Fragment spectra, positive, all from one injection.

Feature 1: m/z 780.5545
{'184.074' '999'; '146.982' '516'; '86.097' '488' <C5H12N+>; '780.553' '359' <C44H79NO8P+ precursor>; '116.144' '228' <C7H18N+>; '389.306' '227' <C25H41O3+>; '598.560' '140' <C40H72NO2+ (C4H7O6P lost)>; '67.055' '139' <C5H7+>; '95.086' '138' <C7H11+>; '392.293' '123' <C20H43NO4P+>; '721.480' '122' <C41H70O8P+ (C3H9N lost)>; '81.071' '122' <C6H9+>; '59.061' '122'; '125.000' '100' <C2H6O4P+>}
Annotation: Tentatively the lipid PC 36:5 (C44H78NO8P, [M+H]+). Confidence 0.66. Elutes at 13.8 min.

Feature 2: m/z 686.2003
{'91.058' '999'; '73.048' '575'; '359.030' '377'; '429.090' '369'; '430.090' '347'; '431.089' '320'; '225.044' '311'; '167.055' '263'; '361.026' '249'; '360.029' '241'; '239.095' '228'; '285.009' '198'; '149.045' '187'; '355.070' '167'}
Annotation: Likely siloxane background ion. Confidence 0.95. Elutes at 15.1 min.

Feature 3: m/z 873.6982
{'184.074' '999'; '86.097' '161' <C5H12N+>; '185.077' '102'; '125.000' '86' <C2H6O4P+>; '786.606' '56' <C44H85NO8P+ (C5H13N lost)>; '814.623' '43'; '186.078' '36'; '815.626' '31'}
Annotation: Ion C49H98N2O8P+, likely [M+NH4]+ of C49H94NO8P; structure open. Confidence 0.74. Elutes at 13.3 min.

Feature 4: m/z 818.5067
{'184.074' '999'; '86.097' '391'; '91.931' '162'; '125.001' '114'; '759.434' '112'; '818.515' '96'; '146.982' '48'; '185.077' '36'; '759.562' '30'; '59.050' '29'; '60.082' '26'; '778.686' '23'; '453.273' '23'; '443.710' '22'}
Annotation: Mass differences fit C3H9N to 759.434. Low-mass fragments fit 86.097 C5H12N+. Elutes at 11.7 min.

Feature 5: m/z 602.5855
{'262.253' '999' <C18H32N+>; '602.587' '284' <C40H76NO2+ precursor>; '280.264' '102' <C18H34NO+>; '82.066' '93' <C5H8N+>; '236.237' '83' <C16H30N+>; '250.253' '80' <C17H32N+>; '95.086' '65' <C7H11+>; '263.256' '63'; '81.071' '60' <C6H9+>; '584.579' '39'; '91.932' '29'; '67.055' '28'; '283.264' '26'; '109.102' '23'}
Annotation: Tentatively the lipid Cer 40:2;O2 (C40H77NO3, [M+H-H2O]+). Confidence 0.64. Elutes at 14.2 min.

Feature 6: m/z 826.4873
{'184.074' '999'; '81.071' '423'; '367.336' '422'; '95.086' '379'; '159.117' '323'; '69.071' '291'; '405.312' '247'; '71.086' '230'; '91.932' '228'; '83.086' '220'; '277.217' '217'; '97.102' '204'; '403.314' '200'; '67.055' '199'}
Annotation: Low-mass fragments fit 97.102 C7H13+, 95.086 C7H11+, 83.086 C6H11+, 81.071 C6H9+, 71.086 C5H11+, 69.071 C5H9+, 67.055 C5H7+. Elutes at 15.9 min.

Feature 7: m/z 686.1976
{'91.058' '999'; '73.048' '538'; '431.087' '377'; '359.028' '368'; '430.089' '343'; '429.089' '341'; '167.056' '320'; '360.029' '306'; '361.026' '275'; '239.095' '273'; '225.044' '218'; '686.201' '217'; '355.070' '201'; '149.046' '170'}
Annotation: Likely siloxane background ion. Confidence 0.95. Elutes at 14.7 min.

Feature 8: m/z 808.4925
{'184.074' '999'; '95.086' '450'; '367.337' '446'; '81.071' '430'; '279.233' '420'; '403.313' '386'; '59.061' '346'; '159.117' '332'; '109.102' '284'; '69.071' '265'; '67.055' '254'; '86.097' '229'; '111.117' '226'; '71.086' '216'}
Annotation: Low-mass fragments fit 111.117 C8H15+, 109.102 C8H13+, 95.086 C7H11+, 86.097 C5H12N+, 81.071 C6H9+, 71.086 C5H11+, 69.071 C5H9+, 67.055 C5H7+, 59.061 C2H7N2+. Elutes at 16.1 min.

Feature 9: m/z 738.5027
{'597.490' '999'; '184.073' '416'; '59.061' '364'; '67.055' '296' <C5H7+>; '95.086' '290' <C7H11+>; '81.071' '249' <C6H9+>; '91.932' '243'; '313.274' '238' <C19H37O3+>; '59.050' '222' <C3H7O+>; '91.055' '209' <C7H7+>; '109.102' '117' <C8H13+>; '598.489' '117'; '85.102' '116' <C6H13+>; '57.071' '115' <C4H9+>}
Annotation: Ion formula probably C41H73NO8P+. Class: Glycerophospholipids. Confidence 0.85. Elutes at 12.0 min.

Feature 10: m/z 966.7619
{'81.071' '999' <C6H9+>; '95.086' '847' <C7H11+>; '67.055' '801' <C5H7+>; '91.055' '680' <C7H7+>; '621.488' '679' <C41H65O4+>; '79.055' '633' <C6H7+>; '93.070' '608' <C7H9+>; '105.071' '394' <C8H9+>; '119.086' '378' <C9H11+>; '121.102' '378' <C9H13+>; '133.102' '351' <C10H13+>; '109.102' '346' <C8H13+>; '131.086' '338' <C10H11+>; '117.070' '333' <C9H9+>}
Annotation: The ion is C63H100NO6+. Class: Glycerolipids. A better scan would help confirm this. Confidence 0.92. Elutes at 15.3 min.

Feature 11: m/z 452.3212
{'89.060' '999' <C4H9O2+>; '155.070' '579' <C8H11O3+>; '59.061' '576'; '317.196' '466'; '91.929' '451'; '163.133' '447' <C8H19O3+>; '145.122' '309' <C8H17O2+>; '91.935' '159'; '73.029' '129' <C3H5O2+>; '107.071' '124' <C4H11O3+>; '57.071' '102' <C4H9+>; '71.086' '93' <C5H11+>; '173.080' '92'; '273.170' '91'}
Annotation: Likely Bis[2-(2-butoxyethoxy)ethyl] hexandioate, CCCCOCCOCCOC(=O)CCCCC(=O)OCCOCCOCCCC or a close isomer (C22H42O8, [M+NH4]+). Confidence 0.89. Elutes at 10.0 min.
Ranked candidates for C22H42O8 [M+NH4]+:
- 35% Bis[2-(2-butoxyethoxy)ethyl] hexandioate, CCCCOCCOCCOC(=O)CCCCC(=O)OCCOCCOCCCC
- 4% bis[2-[2-(2-methylpropoxy)ethoxy]ethyl] hexanedioate, CC(C)COCCOCCOC(=O)CCCCC(=O)OCCOCCOCC(C)C
- 4% bis[2-(2-butoxyethoxy)ethyl] 2-propylpropanedioate, CCCCOCCOCCOC(=O)C(CCC)C(=O)OCCOCCOCCCC
- 57% not listed

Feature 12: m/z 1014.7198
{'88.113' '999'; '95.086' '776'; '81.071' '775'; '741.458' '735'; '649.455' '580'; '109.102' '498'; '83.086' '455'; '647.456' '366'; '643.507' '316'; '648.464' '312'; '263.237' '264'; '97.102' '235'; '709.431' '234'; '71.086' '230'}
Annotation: Low-mass fragments fit 109.102 C8H13+, 97.102 C7H13+, 95.086 C7H11+, 88.113 C5H14N+, 83.086 C6H11+, 81.071 C6H9+, 71.086 C5H11+. Elutes at 15.7 min.

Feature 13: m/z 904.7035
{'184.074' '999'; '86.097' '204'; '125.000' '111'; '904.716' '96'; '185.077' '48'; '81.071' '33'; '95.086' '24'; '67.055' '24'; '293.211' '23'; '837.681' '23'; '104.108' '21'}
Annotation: Tentatively the lipid PC O-46:7 (C54H96NO7P, [M+H]+). The selected precursor is its M+2 isotope peak. Confidence 0.62. Elutes at 14.7 min.

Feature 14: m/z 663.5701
{'369.352' '999' <C27H45+>; '264.269' '688'; '646.650' '327'; '147.117' '326' <C11H15+>; '81.071' '310' <C6H9+>; '161.133' '272' <C12H17+>; '95.086' '263' <C7H11+>; '277.216' '246' <C18H29O2+>; '278.285' '229'; '109.102' '219' <C8H13+>; '135.117' '204' <C10H15+>; '370.356' '179'; '495.268' '164'; '295.227' '163' <C18H31O3+>}
Annotation: Ion C45H75O3+, likely [M+H]+ of C45H74O3; structure open. Class: Steroids and steroid derivatives. Confidence 0.92. Elutes at 15.2 min.

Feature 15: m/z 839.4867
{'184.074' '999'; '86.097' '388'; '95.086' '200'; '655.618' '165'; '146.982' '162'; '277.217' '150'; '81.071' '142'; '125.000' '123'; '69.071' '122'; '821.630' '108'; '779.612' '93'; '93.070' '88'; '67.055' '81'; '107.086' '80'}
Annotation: Low-mass fragments fit 107.086 C8H11+, 95.086 C7H11+, 93.070 C7H9+, 86.097 C5H12N+, 81.071 C6H9+, 69.071 C5H9+, 67.055 C5H7+. Elutes at 14.9 min.

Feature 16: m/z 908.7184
{'184.074' '999'; '850.668' '197' <C50H93NO7P+ (C3H6O lost)>; '86.097' '188' <C5H12N+>; '125.000' '99' <C2H6O4P+>; '851.673' '62'; '185.077' '39'; '91.930' '26'; '104.108' '20'}
Annotation: Ion formula probably C53H99NO8P+. Elutes at 14.2 min.

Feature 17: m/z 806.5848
{'184.074' '999'; '91.932' '190'; '86.097' '150' <C5H12N+>; '125.000' '132' <C2H6O4P+>; '806.580' '36'; '756.544' '24'; '59.061' '24'; '764.809' '21'; '434.256' '20'}
Annotation: Tentatively the lipid PC 35:1;O2 (C43H84NO10P, [M+H]+). Confidence 0.57. Elutes at 8.6 min.

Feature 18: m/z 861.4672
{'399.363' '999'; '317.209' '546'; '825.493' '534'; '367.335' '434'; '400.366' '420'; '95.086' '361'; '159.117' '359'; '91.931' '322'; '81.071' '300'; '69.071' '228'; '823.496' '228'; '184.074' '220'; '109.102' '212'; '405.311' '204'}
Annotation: Mass differences fit HCl to 825.493. Low-mass fragments fit 109.102 C8H13+, 95.086 C7H11+, 81.071 C6H9+, 69.071 C5H9+. Elutes at 15.1 min.

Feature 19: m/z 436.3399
{'149.024' '999' <C8H5O3+>; '71.086' '123' <C5H11+>; '88.113' '112'; '73.029' '92' <C3H5O2+>; '89.060' '92'; '57.071' '86' <C4H9+>; '150.027' '86'; '91.933' '84'; '167.034' '82' <C8H7O4+>; '91.928' '78'; '391.339' '72'; '376.260' '70'; '59.061' '62'; '140.061' '54'}
Annotation: Ion C26H46NO4+, likely [M+NH4]+ of C26H42O4; structure open. Class: Benzene and substituted derivatives. Confidence 0.87. Elutes at 10.0 min.
Ranked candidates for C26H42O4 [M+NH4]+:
- 11% Dinonyl phthalate, CCCCCCCCCOC(=O)c1ccccc1C(=O)OCCCCCCCCC
- 5% Octyl decyl phthalate, CCCCCCCCCCOC(=O)c1ccccc1C(=O)OCCCCCCCC
- 4% 1-O-heptyl 2-O-undecyl benzene-1,2-dicarboxylate, CCCCCCCCCCCOC(=O)c1ccccc1C(=O)OCCCCCCC
- 3% bis(2-ethylheptyl) benzene-1,2-dicarboxylate, CCCCCC(CC)COC(=O)c1ccccc1C(=O)OCC(CC)CCCCC
- 77% not listed

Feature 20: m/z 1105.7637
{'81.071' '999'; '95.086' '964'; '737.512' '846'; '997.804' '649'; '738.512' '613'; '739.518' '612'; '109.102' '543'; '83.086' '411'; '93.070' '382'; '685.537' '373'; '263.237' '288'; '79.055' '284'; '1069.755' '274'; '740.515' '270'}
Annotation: Mass differences fit 2 H2O to 1069.755. Low-mass fragments fit 109.102 C8H13+, 95.086 C7H11+, 93.070 C7H9+, 83.086 C6H11+, 81.071 C6H9+, 79.055 C6H7+. Elutes at 15.0 min.

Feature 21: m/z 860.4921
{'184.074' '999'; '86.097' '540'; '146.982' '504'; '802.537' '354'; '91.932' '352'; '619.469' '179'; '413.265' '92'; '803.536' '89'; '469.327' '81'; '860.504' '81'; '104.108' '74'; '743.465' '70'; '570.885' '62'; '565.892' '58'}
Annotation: Low-mass fragments fit 104.108 C5H14NO+, 86.097 C5H12N+. Elutes at 11.7 min.

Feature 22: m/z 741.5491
{'184.073' '999'; '741.551' '542' <C39H79N2NaO7P+ precursor>; '558.487' '493'; '86.097' '345' <C5H12N+>; '59.061' '331' <C2H7N2+>; '146.982' '318'; '91.931' '118'; '559.491' '115'; '725.799' '83'; '347.688' '77'; '388.772' '74'; '56.039' '64'; '76.948' '57'}
Annotation: Ion formula probably C39H79N2NaO7P+. Confidence 0.77. Elutes at 11.9 min.

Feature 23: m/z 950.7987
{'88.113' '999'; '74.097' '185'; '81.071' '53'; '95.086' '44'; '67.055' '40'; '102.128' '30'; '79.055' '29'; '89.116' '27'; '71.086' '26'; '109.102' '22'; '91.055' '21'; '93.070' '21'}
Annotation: Low-mass fragments fit 88.113 C5H14N+, 81.071 C6H9+, 74.097 C4H12N+. Elutes at 15.8 min.

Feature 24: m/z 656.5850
{'621.546' '999' <C39H73O5+ (H2O + NH3 lost)>; '341.305' '910' <C21H41O3+>; '355.284' '480' <C21H39O4+>; '95.086' '477' <C7H11+>; '71.086' '444' <C5H11+>; '81.071' '365' <C6H9+>; '57.071' '294' <C4H9+>; '622.550' '292'; '85.102' '276' <C6H13+>; '109.102' '216' <C8H13+>; '83.086' '193' <C6H11+>; '155.143' '183' <C10H19O+>; '97.102' '179' <C7H13+>; '69.071' '174' <C5H9+>}
Annotation: Ion formula probably C39H78NO6+. Elutes at 13.1 min.

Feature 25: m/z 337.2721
{'337.274' '999' <C21H37O3+ precursor>; '81.071' '520' <C6H9+>; '95.086' '366' <C7H11+>; '67.055' '329' <C5H7+>; '69.071' '263' <C5H9+>; '109.102' '183' <C8H13+>; '83.086' '168' <C6H11+>; '91.932' '152'; '57.034' '127' <C3H5O+>; '103.076' '117' <C5H11O2+>; '59.061' '115'; '97.102' '112' <C7H13+>; '93.070' '111' <C7H9+>; '91.055' '89' <C7H7+>}
Annotation: Tentatively the lipid MG 18:2 (C21H38O4, [M+H-H2O]+). Confidence 0.65. Elutes at 13.6 min.

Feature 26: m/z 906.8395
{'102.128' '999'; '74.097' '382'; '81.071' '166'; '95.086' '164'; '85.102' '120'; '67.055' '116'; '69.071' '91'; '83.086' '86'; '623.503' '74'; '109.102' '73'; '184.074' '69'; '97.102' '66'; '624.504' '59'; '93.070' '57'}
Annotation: Low-mass fragments fit 109.102 C8H13+, 102.128 C6H16N+, 97.102 C7H13+, 95.086 C7H11+, 93.070 C7H9+, 85.102 C6H13+, 83.086 C6H11+, 81.071 C6H9+, 74.097 C4H12N+, 69.071 C5H9+, 67.055 C5H7+. Elutes at 16.4 min.

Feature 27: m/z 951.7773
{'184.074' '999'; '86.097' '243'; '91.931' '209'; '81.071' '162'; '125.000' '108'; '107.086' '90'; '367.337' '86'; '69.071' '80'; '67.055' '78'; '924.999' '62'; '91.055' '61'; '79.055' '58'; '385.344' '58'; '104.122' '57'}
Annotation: Low-mass fragments fit 107.086 C8H11+, 91.055 C7H7+, 86.097 C5H12N+, 81.071 C6H9+, 79.055 C6H7+, 69.071 C5H9+, 67.055 C5H7+. Elutes at 14.4 min.

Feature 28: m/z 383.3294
{'383.331' '999' <C27H43O+ precursor>; '103.076' '344'; '81.071' '269' <C6H9+>; '91.929' '98'; '95.086' '85' <C7H11+>; '59.050' '65' <C3H7O+>; '87.045' '36'; '69.071' '36' <C5H9+>; '109.102' '35' <C8H13+>; '338.341' '34'; '83.086' '32' <C6H11+>; '107.050' '28' <C7H7O+>; '107.086' '28' <C8H11+>; '57.071' '27' <C4H9+>}
Annotation: Ion formula probably C27H43O+. A better scan would help confirm this. Confidence 0.65. Elutes at 12.7 min.
Ranked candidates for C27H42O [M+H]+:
- 24% 3,5-cholestadien-7-one, CC(C)CCCC(C)C1CCC2C3C(=O)C=C4C=CCCC4(C)C3CCC12C
- 8% CC(C)CCCC(C)C1CCC2C3=CC=C4CC(=O)CCC4(C)C3CCC21C
- 4% CC(C)CCCC(C)C1CCC2C3C(C=O)=C4C=CCCC4(C)C3CCC12C
- 64% not listed

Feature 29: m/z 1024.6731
{'264.269' '999' <C18H34N+>; '520.510' '330'; '184.074' '153'; '282.281' '105' <C18H36NO+>; '252.268' '103' <C17H34N+>; '1006.664' '85'; '265.272' '79'; '86.097' '66' <C5H12N+>; '82.066' '65' <C5H8N+>; '146.983' '64'; '502.498' '54' <C34H64NO+>; '521.512' '53'; '91.929' '48'; '264.240' '28'}
Annotation: Ion C52H98NO18+, likely [M+H]+ of C52H97NO18; structure open. Class: Sphingolipids. Confidence 0.99. Elutes at 11.9 min.
Ranked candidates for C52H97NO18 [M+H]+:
- 30% CCCCCCCCCCCCCC=CC(O)C(COC1OC(CO)C(OC2OC(CO)C(OC3OC(CO)C(O)C(O)C3O)C(O)C2O)C(O)C1O)NC(=O)CCCCCCCCCCCCCCC
- 16% iGb3Cer d18:1/16:0, CCCCCCCCCCCCCC=CC(O)C(COC1OC(CO)C(OC2OC(CO)C(O)C(OC3OC(CO)C(O)C(O)C3O)C2O)C(O)C1O)NC(=O)CCCCCCCCCCCCCCC
- 7% CCCCCCCCCCCCCC=CC(O)C(COC1OC(COC2OC(COC3OC(CO)C(O)C(O)C3O)C(O)C(O)C2O)C(O)C(O)C1O)NC(=O)CCCCCCCCCCCCCCC
- 47% not listed

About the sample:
Organism or sample type: Homo sapiens
MS platform: Q-Exactive
Study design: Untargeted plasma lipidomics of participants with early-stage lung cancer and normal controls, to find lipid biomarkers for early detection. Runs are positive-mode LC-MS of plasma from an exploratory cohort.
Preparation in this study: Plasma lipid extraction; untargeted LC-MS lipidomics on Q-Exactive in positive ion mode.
Material: plasma
Method: positive mode LC-MS, Q-Exactive
Clinical group: early-stage lung cancer
Dataset: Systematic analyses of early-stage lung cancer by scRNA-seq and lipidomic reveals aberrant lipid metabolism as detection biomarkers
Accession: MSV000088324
